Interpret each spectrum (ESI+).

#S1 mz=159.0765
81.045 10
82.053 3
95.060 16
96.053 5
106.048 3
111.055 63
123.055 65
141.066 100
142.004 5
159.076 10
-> [M+H]+ of C6H10N2O3, probably 1-(1H-imidazol-4-yl)propane-1,2,3-triol, OCC(O)C(O)c1c[nH]cn1. Likely class: Azoles. (p = 0.75). Elutes at 7.4 min. CE 30.
Peak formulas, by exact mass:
159.076 = precursor
141.066 = C6H9N2O2+ (H2O lost)
123.055 = C6H7N2O+ (2 H2O lost)
111.055 = C5H7N2O+ (CH4O2 lost)
95.060 = C5H7N2+ (CH2O2 + H2O lost)
81.045 = C4H5N2+ (C2H6O3 lost)
Possible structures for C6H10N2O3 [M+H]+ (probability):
1-(1H-imidazol-4-yl)propane-1,2,3-triol, OCC(O)C(O)c1c[nH]cn1 (75%)
not listed (25%)

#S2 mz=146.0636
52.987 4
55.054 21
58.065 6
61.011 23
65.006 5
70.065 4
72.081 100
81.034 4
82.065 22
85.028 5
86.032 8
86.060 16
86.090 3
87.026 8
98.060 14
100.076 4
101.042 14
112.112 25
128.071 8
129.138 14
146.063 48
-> [M+H]+ of C6H11NOS; a weak lead is 5-methylsulfinylpentyl nitrile, C[S+]([O-])CCCCC#N or something close to it. Likely class: Sulfoxides. (p = 0.51) The spectrum may be mixed. Elutes at 7.4 min. CE 30.
Peak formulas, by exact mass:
146.063 = precursor
101.042 = C5H9S+ (CH3NO lost)
98.060 = C5H8NO+ (CH4S lost)
87.026 = C4H7S+ (C2H5NO lost)
86.060 = C4H8NO+ (C2H4S lost)
82.065 = C5H8N+ (CH4OS lost)
72.081 = C4H10N+ (C2H2OS lost)
65.006 = CH5OS+ (C5H7N lost)
61.011 = C2H5S+ (C4H7NO lost)
58.065 = C3H8N+ (C3H4OS lost)
55.054 = C4H7+ (C2H5NOS lost)
Possible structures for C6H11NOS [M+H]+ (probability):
5-methylsulfinylpentyl nitrile, C[S+]([O-])CCCCC#N (38%)
not listed (62%)

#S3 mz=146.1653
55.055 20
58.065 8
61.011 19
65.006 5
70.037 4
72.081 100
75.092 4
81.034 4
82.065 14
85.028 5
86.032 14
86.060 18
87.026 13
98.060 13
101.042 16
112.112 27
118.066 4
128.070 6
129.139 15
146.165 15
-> [M+H]+ of C7H19N3; probably spermidine, NCCCCNCCCN or a near isomer. Likely class: Organonitrogen compounds. (p = 0.90) The spectrum may be mixed. Elutes at 7.4 min. CE 30.
Peak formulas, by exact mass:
146.165 = precursor
129.139 = C7H17N2+ (NH3 lost)
72.081 = C4H10N+ (C3H10N2 lost)
58.065 = C3H8N+ (C4H12N2 lost)
55.055 = C4H7+ (C3H13N3 lost)
Possible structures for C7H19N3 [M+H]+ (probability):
spermidine, NCCCCNCCCN (45%)
not listed (55%)

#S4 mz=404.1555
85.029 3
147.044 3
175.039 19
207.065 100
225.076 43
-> [M+NH4]+ of C17H22O10; a weak lead is Sinapic acid O-glucoside, COc1cc(C=CC(=O)O)cc(OC)c1OC1OC(CO)C(O)C(O)C1O or something close to it. Likely class: Organooxygen compounds. (p = 0.52). Elutes at 7.4 min. CE 30.
Peak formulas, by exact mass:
225.076 = C11H13O5+ (C6H13NO5 lost)
207.065 = C11H11O4+ (C6H15NO6 lost)
175.039 = C10H7O3+
Possible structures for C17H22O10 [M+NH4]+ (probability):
Sinapic acid O-glucoside, COc1cc(C=CC(=O)O)cc(OC)c1OC1OC(CO)C(O)C(O)C1O (26%)
Sinapoylhexoside, COc1cc(C=CC(=O)OC2OC(CO)C(O)C(O)C2O)cc(OC)c1O (26%)
not listed (48%)

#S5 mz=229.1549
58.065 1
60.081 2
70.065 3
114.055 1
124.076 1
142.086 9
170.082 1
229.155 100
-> [M]+ of C11H21N2O3, probably Tmap, CC(C(=O)N1CCCC1C(=O)[O-])[N+](C)(C)C. Likely class: Carboxylic acids and derivatives. (p = 0.71). Elutes at 7.4 min. CE 30.
Peak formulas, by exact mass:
229.155 = precursor
170.082 = C8H12NO3+ (C3H9N lost)
142.086 = C7H12NO2+ (C4H9NO lost)
124.076 = C7H10NO+ (C4H11NO2 lost)
114.055 = C5H8NO2+ (C6H13NO lost)
70.065 = C4H8N+ pyrrolinium (proline/pyrrolidine immonium)
60.081 = C3H10N+ protonated trimethylamine
58.065 = C3H8N+ (C8H13NO3 lost)
Possible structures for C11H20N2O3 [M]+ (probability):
Tmap, CC(C(=O)N1CCCC1C(=O)[O-])[N+](C)(C)C (71%)
not listed (29%)

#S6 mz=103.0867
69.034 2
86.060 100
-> [M+H]+ of C4H10N2O, probably Gabamide, NCCCC(N)=O. Likely class: Carboxylic acids and derivatives. (p = 0.79). Elutes at 7.4 min. CE 30.
Peak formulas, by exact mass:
86.060 = C4H8NO+ (NH3 lost)
Possible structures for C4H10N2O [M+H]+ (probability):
Gabamide, NCCCC(N)=O (79%)
not listed (21%)

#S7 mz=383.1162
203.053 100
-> Best ion formula, uncertain: C12H24NaO12+. This scan alone may not settle the call. (p = 0.81). Elutes at 7.4 min. CE 30.
Peak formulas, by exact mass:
203.053 = C6H12NaO6+ (C6H12O6 lost)

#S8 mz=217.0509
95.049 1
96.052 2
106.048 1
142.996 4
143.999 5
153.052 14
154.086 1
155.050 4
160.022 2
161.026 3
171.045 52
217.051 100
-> Best ion formula, uncertain: C7H14NaO4S+. (p = 0.57). Elutes at 7.4 min. CE 30.
Peak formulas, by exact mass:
217.051 = precursor
171.045 = C6H12NaO2S+ (CH2O2 lost)
161.026 = C6H9O3S+ (CH5NaO lost)
155.050 = C6H12NaOS+ (CH2O3 lost)
153.052 = C6H10NaO3+ (CH4OS lost)

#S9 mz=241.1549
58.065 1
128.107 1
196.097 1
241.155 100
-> Ion C12H21N2O3+, likely [M+H]+ of C12H20N2O3; structure open. (p = 0.78). Elutes at 7.4 min. CE 30.
Peak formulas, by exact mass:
241.155 = precursor
196.097 = C10H14NO3+ (C2H7N lost)
128.107 = C7H14NO+ (C5H7NO2 lost)
58.065 = C3H8N+ (C9H13NO3 lost)

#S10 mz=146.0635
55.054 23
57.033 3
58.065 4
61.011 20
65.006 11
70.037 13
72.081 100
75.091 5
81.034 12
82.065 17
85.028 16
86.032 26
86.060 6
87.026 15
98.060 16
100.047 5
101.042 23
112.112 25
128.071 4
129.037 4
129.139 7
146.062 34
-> [M+H]+ of C6H11NOS; a weak lead is 5-methylsulfinylpentyl nitrile, C[S+]([O-])CCCCC#N or something close to it. Likely class: Sulfoxides. (p = 0.51). Elutes at 7.4 min. CE 30.
Peak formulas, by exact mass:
146.062 = precursor
129.037 = C6H9OS+ (NH3 lost)
101.042 = C5H9S+ (CH3NO lost)
98.060 = C5H8NO+ (CH4S lost)
87.026 = C4H7S+ (C2H5NO lost)
86.060 = C4H8NO+ (C2H4S lost)
82.065 = C5H8N+ (CH4OS lost)
81.034 = C5H5O+ (CH7NS lost)
72.081 = C4H10N+ (C2H2OS lost)
65.006 = CH5OS+ (C5H7N lost)
61.011 = C2H5S+ (C4H7NO lost)
58.065 = C3H8N+ (C3H4OS lost)
55.054 = C4H7+ (C2H5NOS lost)
Possible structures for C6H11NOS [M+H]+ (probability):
5-methylsulfinylpentyl nitrile, C[S+]([O-])CCCCC#N (38%)
not listed (62%)

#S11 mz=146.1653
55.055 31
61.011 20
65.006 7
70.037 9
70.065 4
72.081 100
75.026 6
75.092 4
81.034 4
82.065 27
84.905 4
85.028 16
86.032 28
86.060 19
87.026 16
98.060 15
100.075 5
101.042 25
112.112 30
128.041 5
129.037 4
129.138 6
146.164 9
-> The ion is C7H20N3+. This scan alone may not settle the call. Much of the strong signal is not assigned to this ion. The spectrum may be mixed. Elutes at 7.4 min. CE 30.

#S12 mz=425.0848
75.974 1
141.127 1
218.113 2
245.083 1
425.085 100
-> The ion is C17H22KO10+. Another ion of the same compound would help confirm this. Elutes at 7.4 min. CE 30.

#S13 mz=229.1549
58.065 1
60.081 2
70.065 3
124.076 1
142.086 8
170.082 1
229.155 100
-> [M]+ of C11H21N2O3, probably Tmap, CC(C(=O)N1CCCC1C(=O)[O-])[N+](C)(C)C. Likely class: Carboxylic acids and derivatives. (p = 0.71). Elutes at 7.4 min. CE 30.
Peak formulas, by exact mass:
229.155 = precursor
170.082 = C8H12NO3+ (C3H9N lost)
142.086 = C7H12NO2+ (C4H9NO lost)
124.076 = C7H10NO+ (C4H11NO2 lost)
70.065 = C4H8N+ pyrrolinium (proline/pyrrolidine immonium)
60.081 = C3H10N+ protonated trimethylamine
58.065 = C3H8N+ (C8H13NO3 lost)
Possible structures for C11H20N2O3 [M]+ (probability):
Tmap, CC(C(=O)N1CCCC1C(=O)[O-])[N+](C)(C)C (71%)
not listed (29%)

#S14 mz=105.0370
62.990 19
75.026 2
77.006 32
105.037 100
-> Ion C4H9OS+, likely [M+H]+ of C4H8OS; structure open. (p = 0.89). Elutes at 7.4 min. CE 30.
Peak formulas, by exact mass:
105.037 = precursor
77.006 = C2H5OS+ (C2H4 lost)
75.026 = C3H7S+ (CH2O lost)
62.990 = CH3OS+ (C3H6 lost)
Possible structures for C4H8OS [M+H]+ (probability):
tetrahydrothiophene 1-oxide, O=S1CCCC1 (38%)
not listed (62%)

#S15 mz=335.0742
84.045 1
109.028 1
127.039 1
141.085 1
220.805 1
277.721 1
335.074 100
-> Best ion formula, uncertain: C9H20O11P+. Elutes at 7.5 min. CE 30.

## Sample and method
Organism or sample type: Arabidopsis thaliana
Mass spectrometer: Thermo Q Exactive HF hybrid Orbitrap
Sample: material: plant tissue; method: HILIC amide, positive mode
Data set: Arabidopsis Nit1 knockout metabolomics
